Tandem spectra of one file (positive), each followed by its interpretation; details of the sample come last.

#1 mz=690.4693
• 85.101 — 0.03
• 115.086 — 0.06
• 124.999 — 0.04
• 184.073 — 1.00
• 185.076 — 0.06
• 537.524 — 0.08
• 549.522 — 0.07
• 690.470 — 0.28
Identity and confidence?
Tentatively the lipid PC 28:2;O (C36H68NO9P, [M+H]+). This scan alone may not settle the call. Confidence 0.71. Elutes at 16.3 min.
Peak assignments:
- m/z 124.999 C2H6O4P+
- m/z 537.524 C35H69O3+ (CNO6P lost)
- m/z 690.470 C36H69NO9P+ precursor

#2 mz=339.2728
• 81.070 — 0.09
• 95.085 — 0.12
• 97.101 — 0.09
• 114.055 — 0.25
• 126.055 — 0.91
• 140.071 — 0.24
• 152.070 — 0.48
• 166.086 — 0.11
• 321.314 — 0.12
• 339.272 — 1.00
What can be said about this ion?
C20H36NO3+; most likely C20H35NO3 as [M+H]+. No structure assigned. The selected precursor is its M+1 isotope peak. Confidence 0.73. Elutes at 16.4 min.

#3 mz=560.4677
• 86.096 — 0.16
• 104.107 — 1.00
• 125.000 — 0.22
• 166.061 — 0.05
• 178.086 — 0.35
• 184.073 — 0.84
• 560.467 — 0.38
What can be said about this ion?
By mass alone: 104.107 C5H14NO+, 86.096 C5H12N+. Often a marker: 104.107 (choline); isomers are possible. Elutes at 17.4 min.

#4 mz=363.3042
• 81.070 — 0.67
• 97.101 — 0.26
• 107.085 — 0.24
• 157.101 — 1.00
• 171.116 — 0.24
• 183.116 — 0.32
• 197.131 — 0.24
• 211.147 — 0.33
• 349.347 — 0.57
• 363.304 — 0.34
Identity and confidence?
By mass alone: 171.116 C13H15+, 157.101 C12H13+, 107.085 C8H11+, 97.101 C7H13+, 81.070 C6H9+. Elutes at 18.0 min.

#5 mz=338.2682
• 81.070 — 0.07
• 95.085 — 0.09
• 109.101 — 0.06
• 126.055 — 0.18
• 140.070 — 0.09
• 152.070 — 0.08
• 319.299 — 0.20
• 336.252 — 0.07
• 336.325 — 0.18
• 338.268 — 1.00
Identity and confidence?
The ion is C20H36NO3+. Confidence 0.99. Elutes at 15.8 min.
Peak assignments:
- m/z 81.070 C6H9+
- m/z 95.085 C7H11+
- m/z 109.101 C8H13+
- m/z 126.055 C6H8NO2+
- m/z 140.070 C7H10NO2+ (C13H26O lost)
- m/z 152.070 C8H10NO2+ (C12H26O lost)
- m/z 338.268 C20H36NO3+ precursor

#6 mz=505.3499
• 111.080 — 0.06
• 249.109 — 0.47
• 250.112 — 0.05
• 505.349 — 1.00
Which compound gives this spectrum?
Tentative composition C28H50NaO6+. Confidence 0.84. Elutes at 16.7 min.
Peak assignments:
- m/z 111.080 C7H11O+
- m/z 249.109 C12H18NaO4+
- m/z 505.349 C28H50NaO6+ precursor

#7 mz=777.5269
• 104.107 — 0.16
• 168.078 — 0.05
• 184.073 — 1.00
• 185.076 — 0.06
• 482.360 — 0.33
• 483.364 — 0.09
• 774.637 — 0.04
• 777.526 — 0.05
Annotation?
Tentatively the lipid PC 36:7 (C44H74NO8P, [M+H]+). The selected precursor is its M+1 isotope peak. Confidence 0.52. Elutes at 17.9 min.

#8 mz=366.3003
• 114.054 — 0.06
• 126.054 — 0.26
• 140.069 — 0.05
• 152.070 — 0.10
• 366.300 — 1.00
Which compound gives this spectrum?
Likely CCCCCCCCCCCCCCCC(=O)c1c(O)c(C)n(C)c1O or a close isomer (C22H39NO3, [M+H]+). Class: Organooxygen compounds. Confidence 0.72. Elutes at 17.2 min.
Chance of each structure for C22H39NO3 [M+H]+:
- CCCCCCCCCCCCCCCC(=O)c1c(O)c(C)n(C)c1O 0.11
- CCCCC(C)CCCCCCCCCCC(O)=C1C(=O)CN(C)C1=O 0.07
- CC(C)CCC(C)CCCCCCCCCC(O)=C1C(=O)CN(C)C1=O 0.07
- none of these 0.75
Peak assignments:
- m/z 114.054 C5H8NO2+
- m/z 126.054 C6H8NO2+
- m/z 140.069 C7H10NO2+
- m/z 152.070 C8H10NO2+
- m/z 366.300 C22H40NO3+ precursor

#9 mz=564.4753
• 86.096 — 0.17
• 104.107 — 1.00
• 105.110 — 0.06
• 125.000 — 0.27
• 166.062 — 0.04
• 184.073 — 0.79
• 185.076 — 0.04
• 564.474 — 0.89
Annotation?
Ranked ion formulas (unconfirmed): C31H67NO5P+ (88% of fragment height). By mass alone: 104.107 C5H14NO+, 86.096 C5H12N+. Often a marker: 104.107 (choline); isomers are possible. Elutes at 17.3 min.

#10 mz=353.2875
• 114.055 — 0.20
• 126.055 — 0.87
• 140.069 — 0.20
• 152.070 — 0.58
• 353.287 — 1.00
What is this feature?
C21H38NO3+; most likely C21H37NO3 as [M+H]+. No structure assigned. The selected precursor is its M+1 isotope peak. Confidence 0.82. Elutes at 17.5 min.

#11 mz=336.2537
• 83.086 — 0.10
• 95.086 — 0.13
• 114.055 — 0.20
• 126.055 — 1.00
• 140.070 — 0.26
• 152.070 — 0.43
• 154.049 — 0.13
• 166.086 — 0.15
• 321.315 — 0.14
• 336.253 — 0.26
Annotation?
C20H34NO3+; most likely C20H33NO3 as [M+H]+. No structure assigned. Confidence 0.74. Elutes at 16.4 min.
Peak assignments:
- m/z 83.086 C6H11+
- m/z 95.086 C7H11+
- m/z 114.055 C5H8NO2+
- m/z 126.055 C6H8NO2+
- m/z 140.070 C7H10NO2+ (C13H24O lost)
- m/z 152.070 C8H10NO2+ (C12H24O lost)
- m/z 154.049 C7H8NO3+ (C13H26 lost)
- m/z 166.086 C9H12NO2+ (C11H22O lost)
- m/z 336.253 C20H34NO3+ precursor

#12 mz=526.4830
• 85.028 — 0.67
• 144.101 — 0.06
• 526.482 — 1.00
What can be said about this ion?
The ion is C32H64NO4+. Confidence 0.99. Elutes at 17.3 min.
Peak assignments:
- m/z 85.028 C4H5O2+
- m/z 144.101 C7H14NO2+
- m/z 526.482 C32H64NO4+ precursor

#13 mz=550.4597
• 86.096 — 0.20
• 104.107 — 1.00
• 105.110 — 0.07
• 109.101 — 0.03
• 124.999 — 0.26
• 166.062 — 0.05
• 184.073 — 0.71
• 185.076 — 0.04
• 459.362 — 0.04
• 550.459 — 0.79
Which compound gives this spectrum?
C30H65NO5P+; most likely C30H64NO5P as [M+H]+. No structure assigned. Confidence 0.81. Elutes at 16.7 min.
Chance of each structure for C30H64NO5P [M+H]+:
- CCCCCCCCCCCCCCCCCCCCCCC(CO)COP(=O)([O-])OCC[N+](C)(C)C (in silico) 0.09
- CCCCCCCCCCCCCCCCCCCCCCC(COP(=O)([O-])OCC[N+](C)(C)C)OC (in silico) 0.06
- none of these 0.85
Peak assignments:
- m/z 86.096 C5H12N+
- m/z 104.107 C5H14NO+
- m/z 124.999 C2H6O4P+
- m/z 166.062 C5H13NO3P+
- m/z 550.459 C30H65NO5P+ precursor

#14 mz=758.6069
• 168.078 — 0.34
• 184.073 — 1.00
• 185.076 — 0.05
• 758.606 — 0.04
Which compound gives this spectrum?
Tentative composition C43H85NO7P+. Confidence 0.87. Elutes at 16.6 min.
Peak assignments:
- m/z 168.078 C5H15NO3P+
- m/z 758.606 C43H85NO7P+ precursor

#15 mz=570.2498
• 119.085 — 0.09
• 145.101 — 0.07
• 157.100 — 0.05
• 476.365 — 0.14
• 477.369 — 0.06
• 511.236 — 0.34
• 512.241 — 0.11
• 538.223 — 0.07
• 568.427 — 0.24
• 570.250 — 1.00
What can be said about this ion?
Losses from the precursor: CH4O to 538.223. By mass alone: 145.101 C11H13+, 119.085 C9H11+. Elutes at 17.3 min.

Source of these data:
Organism or sample type: Dictyonella (sponge)
Study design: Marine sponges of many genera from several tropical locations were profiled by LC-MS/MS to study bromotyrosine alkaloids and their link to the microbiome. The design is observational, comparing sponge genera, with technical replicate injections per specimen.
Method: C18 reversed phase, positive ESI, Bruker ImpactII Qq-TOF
Setting: Solomon Islands
Material: frozen sponge tissue
Extract: dichloromethane-methanol (1:1)
Study: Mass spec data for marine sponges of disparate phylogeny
